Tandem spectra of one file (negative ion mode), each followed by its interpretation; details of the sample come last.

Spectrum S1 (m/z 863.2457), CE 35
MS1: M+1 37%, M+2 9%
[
431.1752 <100> C16H31O13-
]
Ion formula probably C36H47O24-. A better scan would help confirm this. Estimated probability 0.70. It comes off at 29.7 min.

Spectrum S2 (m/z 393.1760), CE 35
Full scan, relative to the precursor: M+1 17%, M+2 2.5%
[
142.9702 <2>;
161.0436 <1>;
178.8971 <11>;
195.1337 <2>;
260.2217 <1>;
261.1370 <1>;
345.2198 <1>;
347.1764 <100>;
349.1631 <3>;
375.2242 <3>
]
Ion formula probably C17H29O10-. It comes off at 31.4 min.

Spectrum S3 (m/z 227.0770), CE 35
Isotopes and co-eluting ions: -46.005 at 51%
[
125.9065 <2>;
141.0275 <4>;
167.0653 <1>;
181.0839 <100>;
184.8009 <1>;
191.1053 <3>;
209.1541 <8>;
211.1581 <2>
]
Ion formula probably C7H15O8-. Another ion of the same compound would help confirm this. Some main peaks are unassigned, so the spectrum may be mixed. It comes off at 23.2 min.

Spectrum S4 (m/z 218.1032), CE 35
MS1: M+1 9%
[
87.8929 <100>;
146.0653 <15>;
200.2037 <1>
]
Ion formula probably C9H16NO5-. A better scan would help confirm this. Some main peaks are unassigned, so the spectrum may be mixed. It comes off at 29.9 min.

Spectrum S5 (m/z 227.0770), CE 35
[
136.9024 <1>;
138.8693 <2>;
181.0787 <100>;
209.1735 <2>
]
Ion formula probably C7H15O8-. Another ion of the same compound would help confirm this. Some main peaks are unassigned, so the spectrum may be mixed. The spectrum may be mixed. It comes off at 22.8 min.

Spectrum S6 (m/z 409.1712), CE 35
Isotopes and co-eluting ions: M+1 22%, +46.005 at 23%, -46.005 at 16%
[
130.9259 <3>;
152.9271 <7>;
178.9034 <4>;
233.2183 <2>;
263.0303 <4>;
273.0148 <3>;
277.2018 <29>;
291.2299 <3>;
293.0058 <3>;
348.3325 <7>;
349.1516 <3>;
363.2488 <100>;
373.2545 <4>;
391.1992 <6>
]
Ion formula probably C17H29O11-. A better scan would help confirm this. Some main peaks are unassigned, so the spectrum may be mixed. It comes off at 31.4 min.

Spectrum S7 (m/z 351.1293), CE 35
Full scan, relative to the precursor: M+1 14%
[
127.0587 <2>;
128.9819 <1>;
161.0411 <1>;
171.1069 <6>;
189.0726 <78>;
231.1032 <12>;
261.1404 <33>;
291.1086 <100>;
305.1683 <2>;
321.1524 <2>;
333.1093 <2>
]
Ion formula probably C14H23O10-. Some main peaks are unassigned, so the spectrum may be mixed. It comes off at 29.9 min.

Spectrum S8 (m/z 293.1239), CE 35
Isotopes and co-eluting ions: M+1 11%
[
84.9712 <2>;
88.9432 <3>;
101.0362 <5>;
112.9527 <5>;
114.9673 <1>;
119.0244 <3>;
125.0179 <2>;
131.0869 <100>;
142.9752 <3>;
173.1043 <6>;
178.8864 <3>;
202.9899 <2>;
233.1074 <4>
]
Not annotated. It comes off at 35.3 min.

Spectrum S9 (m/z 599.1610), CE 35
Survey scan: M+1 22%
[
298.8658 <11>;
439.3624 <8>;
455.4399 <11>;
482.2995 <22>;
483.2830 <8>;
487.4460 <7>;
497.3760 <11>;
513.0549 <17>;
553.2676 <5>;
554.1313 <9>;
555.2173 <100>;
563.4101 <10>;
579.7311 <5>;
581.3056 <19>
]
Ion formula probably C26H31O16-. Some main peaks are unassigned, so the spectrum may be mixed. It comes off at 35.0 min.

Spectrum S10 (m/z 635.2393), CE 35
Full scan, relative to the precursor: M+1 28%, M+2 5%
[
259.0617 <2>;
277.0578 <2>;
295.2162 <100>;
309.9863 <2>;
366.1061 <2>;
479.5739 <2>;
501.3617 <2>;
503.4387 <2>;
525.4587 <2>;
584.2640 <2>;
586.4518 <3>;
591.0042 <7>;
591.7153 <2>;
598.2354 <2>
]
Ranked ion formulas (unconfirmed): C29H39N4O10S- 0.11. It comes off at 25.1 min.

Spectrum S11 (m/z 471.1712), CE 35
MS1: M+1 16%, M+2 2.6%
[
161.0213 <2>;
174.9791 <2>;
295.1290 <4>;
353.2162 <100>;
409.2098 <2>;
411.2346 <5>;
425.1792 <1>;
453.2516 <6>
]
Ranked ion formulas (unconfirmed): C24H28FN4OS2- 0.14. It comes off at 28.3 min.

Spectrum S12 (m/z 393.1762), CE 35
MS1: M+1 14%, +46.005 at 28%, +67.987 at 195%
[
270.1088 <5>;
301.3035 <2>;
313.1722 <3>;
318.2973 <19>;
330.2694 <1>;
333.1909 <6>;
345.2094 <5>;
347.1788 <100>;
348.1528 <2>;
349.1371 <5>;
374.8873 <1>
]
Ranked ion formulas (unconfirmed): C13H35N2O5P2S- 0.19. It comes off at 35.6 min.

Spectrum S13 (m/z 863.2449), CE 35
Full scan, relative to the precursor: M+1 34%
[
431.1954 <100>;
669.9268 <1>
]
Ion formula probably C36H47O24-. A better scan would help confirm this. It comes off at 29.7 min.

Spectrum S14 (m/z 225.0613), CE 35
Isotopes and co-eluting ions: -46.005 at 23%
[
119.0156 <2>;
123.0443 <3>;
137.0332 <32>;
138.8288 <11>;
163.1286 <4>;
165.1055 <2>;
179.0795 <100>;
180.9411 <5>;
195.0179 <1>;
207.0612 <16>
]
Ion formula probably C7H13O8-. A better scan would help confirm this. Some main peaks are unassigned, so the spectrum may be mixed. It comes off at 24.2 min.

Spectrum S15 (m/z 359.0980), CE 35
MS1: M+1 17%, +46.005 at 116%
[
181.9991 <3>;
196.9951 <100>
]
Ion formula probably C15H19O10-. A better scan would help confirm this. It comes off at 32.1 min.

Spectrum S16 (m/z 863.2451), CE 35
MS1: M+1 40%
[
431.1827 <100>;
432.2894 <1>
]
Ion formula probably C36H47O24-. It comes off at 29.8 min.

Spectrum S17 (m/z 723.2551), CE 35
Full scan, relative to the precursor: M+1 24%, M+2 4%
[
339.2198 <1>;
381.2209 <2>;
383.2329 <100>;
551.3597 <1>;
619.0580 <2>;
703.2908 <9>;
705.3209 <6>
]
Ranked ion formulas (unconfirmed): C40H39N2O11- 0.25. It comes off at 20.9 min.

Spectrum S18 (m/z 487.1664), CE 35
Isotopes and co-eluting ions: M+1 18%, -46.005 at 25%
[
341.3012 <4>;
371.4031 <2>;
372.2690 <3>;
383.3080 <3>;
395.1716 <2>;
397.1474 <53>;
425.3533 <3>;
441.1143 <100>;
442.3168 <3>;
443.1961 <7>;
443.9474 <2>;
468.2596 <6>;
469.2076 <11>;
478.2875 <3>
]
Ranked ion formulas (unconfirmed): C26H26F3N2O2S- 0.42. It comes off at 27.6 min.

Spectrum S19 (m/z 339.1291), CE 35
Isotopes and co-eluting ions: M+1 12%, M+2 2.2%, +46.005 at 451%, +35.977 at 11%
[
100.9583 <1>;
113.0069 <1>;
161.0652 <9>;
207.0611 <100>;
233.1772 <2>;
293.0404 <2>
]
Ion formula probably C13H23O10-. A better scan would help confirm this. Some main peaks are unassigned, so the spectrum may be mixed. It comes off at 22.9 min.

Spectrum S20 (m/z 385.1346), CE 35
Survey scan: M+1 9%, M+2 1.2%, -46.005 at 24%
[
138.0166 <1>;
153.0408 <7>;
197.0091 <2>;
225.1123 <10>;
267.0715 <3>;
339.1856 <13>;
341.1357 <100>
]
Ranked ion formulas (unconfirmed): C15H21N4O8- 0.10. It comes off at 24.9 min.

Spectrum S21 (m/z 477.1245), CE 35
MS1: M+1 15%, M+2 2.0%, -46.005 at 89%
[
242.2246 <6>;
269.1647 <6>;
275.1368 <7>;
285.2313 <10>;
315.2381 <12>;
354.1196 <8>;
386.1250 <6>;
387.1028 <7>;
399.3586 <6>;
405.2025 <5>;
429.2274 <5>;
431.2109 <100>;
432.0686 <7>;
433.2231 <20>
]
Ion formula probably C19H25O14-. A better scan would help confirm this. Some main peaks are unassigned, so the spectrum may be mixed. It comes off at 29.7 min.

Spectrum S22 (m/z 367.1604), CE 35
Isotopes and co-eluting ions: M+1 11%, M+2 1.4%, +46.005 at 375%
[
158.8789 <1>;
160.9662 <9>;
233.1697 <2>;
235.0609 <100> C12H11O5-;
293.1964 <1>
]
Ion formula probably C15H27O10-. A better scan would help confirm this. Estimated probability 0.75. It comes off at 34.3 min.

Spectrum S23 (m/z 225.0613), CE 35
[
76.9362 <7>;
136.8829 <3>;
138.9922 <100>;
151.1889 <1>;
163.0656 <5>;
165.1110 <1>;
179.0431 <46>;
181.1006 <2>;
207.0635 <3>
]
Ion formula probably C7H13O8-. Some main peaks are unassigned, so the spectrum may be mixed. The spectrum may be mixed. It comes off at 23.3 min.

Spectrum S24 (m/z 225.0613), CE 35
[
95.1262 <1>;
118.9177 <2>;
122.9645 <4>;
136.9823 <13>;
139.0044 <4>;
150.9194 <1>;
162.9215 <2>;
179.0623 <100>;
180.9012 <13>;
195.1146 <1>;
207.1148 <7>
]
Ion formula probably C7H13O8-. Some main peaks are unassigned, so the spectrum may be mixed. The spectrum may be mixed. It comes off at 22.8 min.

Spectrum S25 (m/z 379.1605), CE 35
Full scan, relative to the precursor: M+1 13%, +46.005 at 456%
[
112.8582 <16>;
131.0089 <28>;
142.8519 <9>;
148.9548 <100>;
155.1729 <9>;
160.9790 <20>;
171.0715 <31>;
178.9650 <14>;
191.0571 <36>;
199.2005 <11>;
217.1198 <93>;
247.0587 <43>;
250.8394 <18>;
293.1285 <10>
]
Ion formula probably C16H27O10-. Some main peaks are unassigned, so the spectrum may be mixed. It comes off at 35.4 min.

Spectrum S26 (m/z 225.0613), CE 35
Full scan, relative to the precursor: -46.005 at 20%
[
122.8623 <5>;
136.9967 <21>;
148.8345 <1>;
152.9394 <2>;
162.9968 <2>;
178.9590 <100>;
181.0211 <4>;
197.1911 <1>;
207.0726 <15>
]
Ion formula probably C7H13O8-. Another ion of the same compound would help confirm this. Some main peaks are unassigned, so the spectrum may be mixed. It comes off at 22.4 min.

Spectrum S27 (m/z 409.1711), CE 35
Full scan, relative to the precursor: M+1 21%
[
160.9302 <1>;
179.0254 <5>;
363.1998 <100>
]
The ion is C17H29O11-. A better scan would help confirm this. Some main peaks are unassigned, so the spectrum may be mixed. It comes off at 26.2 min.

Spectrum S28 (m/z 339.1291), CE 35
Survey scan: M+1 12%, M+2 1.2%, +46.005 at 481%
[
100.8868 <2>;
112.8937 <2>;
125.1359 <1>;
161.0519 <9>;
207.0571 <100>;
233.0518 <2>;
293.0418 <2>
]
Ion formula probably C13H23O10-. A better scan would help confirm this. Some main peaks are unassigned, so the spectrum may be mixed. It comes off at 22.4 min.

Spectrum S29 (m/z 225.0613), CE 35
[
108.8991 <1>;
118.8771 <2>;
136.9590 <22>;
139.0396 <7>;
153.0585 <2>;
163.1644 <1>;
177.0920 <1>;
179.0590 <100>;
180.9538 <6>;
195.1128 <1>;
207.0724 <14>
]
Ion formula probably C7H13O8-. The spectrum may be mixed. It comes off at 21.4 min.

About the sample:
Listed for the study as a whole: Petroselinum crispum, blank sample
MS platform: LTQ-FT (Thermo Fisher Scientific)
This injection: organism: Petroselinum crispum; cultivar: Paramount; treatment: cultivation shelf grown, 34S labeled
Study: LC-MS analysis of parsley
Repository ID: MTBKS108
